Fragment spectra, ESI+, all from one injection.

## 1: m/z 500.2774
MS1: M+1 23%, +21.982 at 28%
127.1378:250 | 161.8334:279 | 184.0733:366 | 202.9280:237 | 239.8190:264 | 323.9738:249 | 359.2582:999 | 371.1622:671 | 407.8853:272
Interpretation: Ion formula probably C25H43NO7P+. (p = 0.63). Eluted at 3.8 min. Collision energy 23.
Peak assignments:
  m/z 184.0733 C5H15NO4P+
  m/z 359.2582 C23H35O3+
  m/z 371.1622 C18H28O6P+

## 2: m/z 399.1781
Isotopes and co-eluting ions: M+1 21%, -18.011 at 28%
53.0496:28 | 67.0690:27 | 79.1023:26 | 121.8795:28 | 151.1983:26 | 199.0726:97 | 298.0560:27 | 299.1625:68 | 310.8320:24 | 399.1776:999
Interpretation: Ion formula probably C21H28NaO6+. A better scan would help confirm this. Eluted at 3.8 min. Collision energy 23.

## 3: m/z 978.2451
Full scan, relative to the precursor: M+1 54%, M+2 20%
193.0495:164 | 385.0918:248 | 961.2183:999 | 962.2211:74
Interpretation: Likely O=C1OCCOC(=O)c2ccc(cc2)C(=O)OCCOC(=O)c2ccc(cc2)C(=O)OCCOC(=O)c2ccc(cc2)C(=O)OCCOC(=O)c2ccc(cc2)C(=O)OCCOC(=O)c2ccc1cc2 (C50H40O20, [M+NH4]+). (p = 0.80). Eluted at 3.8 min. Collision energy 23.
Peak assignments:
  m/z 193.0495 C10H9O4+
  m/z 385.0918 C20H17O8+
  m/z 961.2183 C50H41O20+ (NH3 lost)
Chance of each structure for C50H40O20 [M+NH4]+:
  O=C1OCCOC(=O)c2ccc(cc2)C(=O)OCCOC(=O)c2ccc(cc2)C(=O)OCCOC(=O)c2ccc(cc2)C(=O)OCCOC(=O)c2ccc(cc2)C(=O)OCCOC(=O)c2ccc1cc2 0.80
  other 0.20

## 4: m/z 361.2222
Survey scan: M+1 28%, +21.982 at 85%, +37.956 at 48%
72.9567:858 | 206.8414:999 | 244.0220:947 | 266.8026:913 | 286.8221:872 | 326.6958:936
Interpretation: Ion formula probably C18H33O7+. A better scan would help confirm this. Some main peaks are unassigned, so the spectrum may be mixed. Eluted at 3.8 min. Collision energy 23.

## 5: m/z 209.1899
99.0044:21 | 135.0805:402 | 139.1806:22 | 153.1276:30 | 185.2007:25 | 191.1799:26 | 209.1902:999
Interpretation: Ion formula C14H25O+; adduct and structure open. A better scan would help confirm this. The spectrum may be mixed. Eluted at 3.8 min. Collision energy 23.

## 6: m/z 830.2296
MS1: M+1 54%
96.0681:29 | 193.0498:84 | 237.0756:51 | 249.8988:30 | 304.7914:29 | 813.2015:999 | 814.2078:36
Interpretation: Tentatively O=C1OCCOCCOC(=O)c2ccc(cc2)C(=O)OCCOC(=O)c2ccc(cc2)C(=O)OCCOC(=O)c2ccc(cc2)C(=O)OCCOC(=O)c2ccc1cc2 (C42H36O17, [M+NH4]+). (p = 0.54). Eluted at 3.8 min. Collision energy 23.
Peak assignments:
  m/z 193.0498 C10H9O4+
  m/z 237.0756 C12H13O5+
  m/z 813.2015 C42H37O17+ (NH3 lost)
Chance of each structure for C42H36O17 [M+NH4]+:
  O=C1OCCOCCOC(=O)c2ccc(cc2)C(=O)OCCOC(=O)c2ccc(cc2)C(=O)OCCOC(=O)c2ccc(cc2)C(=O)OCCOC(=O)c2ccc1cc2 0.54
  other 0.46

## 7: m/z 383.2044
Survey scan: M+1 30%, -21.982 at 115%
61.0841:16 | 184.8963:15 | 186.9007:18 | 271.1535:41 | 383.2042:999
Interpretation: Ion formula probably C18H32NaO7+. A better scan would help confirm this. Eluted at 3.8 min. Collision energy 23.

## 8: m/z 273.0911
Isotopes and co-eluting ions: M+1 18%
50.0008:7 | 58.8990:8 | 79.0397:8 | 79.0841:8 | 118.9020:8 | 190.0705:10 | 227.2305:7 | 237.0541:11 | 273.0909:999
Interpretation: Ion formula probably C19H13O2+. A better scan would help confirm this. Eluted at 3.8 min. Collision energy 23.

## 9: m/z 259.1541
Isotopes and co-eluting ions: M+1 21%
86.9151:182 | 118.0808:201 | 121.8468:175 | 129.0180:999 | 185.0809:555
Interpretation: Likely formula C13H22O5 ([M+H]+, ion C13H23O5+). A better scan would help confirm this. (p = 0.86). Eluted at 3.8 min. Collision energy 23.
Peak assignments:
  m/z 129.0180 C5H5O4+
  m/z 185.0809 C9H13O4+ (C4H10O lost)
Chance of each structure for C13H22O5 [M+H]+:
  dibutyl 3-oxopentanedioate, CCCCOC(=O)CC(=O)CC(=O)OCCCC 0.07
  dibutyl 2-acetylpropanedioate, CCCCOC(=O)C(C(C)=O)C(=O)OCCCC 0.04
  other 0.89

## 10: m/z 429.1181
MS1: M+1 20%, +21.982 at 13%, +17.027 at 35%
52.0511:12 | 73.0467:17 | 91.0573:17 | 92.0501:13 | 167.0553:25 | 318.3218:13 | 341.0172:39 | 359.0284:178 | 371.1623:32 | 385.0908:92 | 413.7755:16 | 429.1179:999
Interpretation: Likely siloxane background ion. (p = 0.95). Eluted at 3.8 min. Collision energy 23.

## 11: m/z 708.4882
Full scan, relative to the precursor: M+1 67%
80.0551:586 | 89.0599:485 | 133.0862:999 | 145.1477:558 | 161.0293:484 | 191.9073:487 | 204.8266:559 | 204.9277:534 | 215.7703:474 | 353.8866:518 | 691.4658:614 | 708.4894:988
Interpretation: Ion formula probably C36H70NO12+. The call may need more than this one scan. Some main peaks are unassigned, so the spectrum may be mixed. Eluted at 3.8 min. Collision energy 23.

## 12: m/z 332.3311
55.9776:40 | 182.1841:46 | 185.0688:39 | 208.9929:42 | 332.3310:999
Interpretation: Ion formula probably C23H42N+. Eluted at 3.8 min. Collision energy 23.

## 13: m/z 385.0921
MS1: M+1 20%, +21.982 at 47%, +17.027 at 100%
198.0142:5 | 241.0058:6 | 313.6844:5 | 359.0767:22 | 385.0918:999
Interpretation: Tentatively O=C1OCCOC(=O)c2ccc(cc2)C(=O)OCCOC(=O)c2ccc1cc2 (C20H16O8, [M+H]+). A better scan would help confirm this. (p = 0.57). Eluted at 3.9 min. Collision energy 23.
Peak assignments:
  m/z 359.0767 C18H15O8+ (C2H2 lost)
  m/z 385.0918 precursor
Chance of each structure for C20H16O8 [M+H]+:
  O=C1OCCOC(=O)c2ccc(cc2)C(=O)OCCOC(=O)c2ccc1cc2 0.57
  O=C1OCCOC(=O)c2cccc(c2)C(=O)OCCOC(=O)c2cccc1c2 0.03
  other 0.40

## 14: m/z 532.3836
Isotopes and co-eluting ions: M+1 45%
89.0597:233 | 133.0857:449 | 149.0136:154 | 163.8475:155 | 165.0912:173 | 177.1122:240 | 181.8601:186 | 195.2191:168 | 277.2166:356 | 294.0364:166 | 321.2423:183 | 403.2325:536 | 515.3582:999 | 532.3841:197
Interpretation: Tentatively CC(C)(C)CC(C)(C)c1ccc(OCCOCCOCCOCCOCCOCCOCCO)cc1 (C28H50O8, [M+NH4]+). Likely class: Benzene and substituted derivatives. (p = 0.69). Eluted at 3.9 min. Collision energy 23.
Peak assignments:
  m/z 165.0912 C10H13O2+
  m/z 277.2166 C18H29O2+
  m/z 403.2325 C20H35O8+
  m/z 515.3582 C28H51O8+ (NH3 lost)
  m/z 532.3841 precursor
Chance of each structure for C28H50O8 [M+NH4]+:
  CC(C)(C)CC(C)(C)c1ccc(OCCOCCOCCOCCOCCOCCOCCO)cc1 0.69
  CCCCCC(C)(C)c1ccc(OCCOCCOCCOCCOCCOCCOCCO)cc1 0.03
  other 0.28

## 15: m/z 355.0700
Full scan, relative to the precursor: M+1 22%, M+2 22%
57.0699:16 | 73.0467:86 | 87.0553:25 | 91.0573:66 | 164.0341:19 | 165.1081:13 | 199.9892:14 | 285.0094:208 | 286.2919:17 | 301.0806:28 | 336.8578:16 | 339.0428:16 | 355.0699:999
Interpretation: Likely siloxane background ion. (p = 0.95). Eluted at 3.9 min. Collision energy 23.

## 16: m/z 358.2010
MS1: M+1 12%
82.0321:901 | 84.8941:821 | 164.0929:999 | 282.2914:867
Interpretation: Ion formula probably C21H28NO4+. A better scan would help confirm this. Eluted at 3.9 min. Collision energy 23.

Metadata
Species: Homo sapiens
Acquired on: Thermo Orbitrap Exploris 240
Strain: HFF-hTERT fibroblasts
Material: cultured fibroblast cells
Treatment: HCMV infection (TB40/E-GFP)
Time: 48 hours post infection
Run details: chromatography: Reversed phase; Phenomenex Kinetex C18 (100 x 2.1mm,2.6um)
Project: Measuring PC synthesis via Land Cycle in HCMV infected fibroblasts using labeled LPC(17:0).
